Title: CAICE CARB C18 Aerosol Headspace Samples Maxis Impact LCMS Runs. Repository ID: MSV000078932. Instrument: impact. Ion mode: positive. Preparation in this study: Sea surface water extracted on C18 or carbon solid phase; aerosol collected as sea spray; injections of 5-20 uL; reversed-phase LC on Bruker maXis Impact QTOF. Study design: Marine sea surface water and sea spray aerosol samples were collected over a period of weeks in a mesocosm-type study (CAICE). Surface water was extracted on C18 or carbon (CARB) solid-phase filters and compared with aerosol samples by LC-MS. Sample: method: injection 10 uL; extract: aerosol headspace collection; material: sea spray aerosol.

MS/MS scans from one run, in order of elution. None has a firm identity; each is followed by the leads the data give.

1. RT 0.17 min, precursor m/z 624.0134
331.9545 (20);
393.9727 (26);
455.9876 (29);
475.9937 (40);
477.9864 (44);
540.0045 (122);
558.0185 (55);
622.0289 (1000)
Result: Likely inorganic or metal-containing ion. A better scan would help confirm this. Estimated probability 0.53.

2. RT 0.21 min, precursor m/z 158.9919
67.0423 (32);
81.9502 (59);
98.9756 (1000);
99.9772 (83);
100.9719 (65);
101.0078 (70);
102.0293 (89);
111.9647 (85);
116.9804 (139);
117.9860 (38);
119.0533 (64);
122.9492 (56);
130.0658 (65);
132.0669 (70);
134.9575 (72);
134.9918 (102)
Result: Likely inorganic or metal-containing ion. A better scan would help confirm this. Estimated probability 0.74.

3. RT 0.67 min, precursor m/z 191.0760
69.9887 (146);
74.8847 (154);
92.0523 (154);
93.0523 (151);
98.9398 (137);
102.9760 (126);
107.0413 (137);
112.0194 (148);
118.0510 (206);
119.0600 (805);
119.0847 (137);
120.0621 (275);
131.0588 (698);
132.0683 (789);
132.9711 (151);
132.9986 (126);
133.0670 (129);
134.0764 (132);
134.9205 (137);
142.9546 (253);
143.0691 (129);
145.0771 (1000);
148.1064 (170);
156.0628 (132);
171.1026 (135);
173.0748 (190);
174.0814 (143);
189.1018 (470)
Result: Formula: undetermined. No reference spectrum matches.
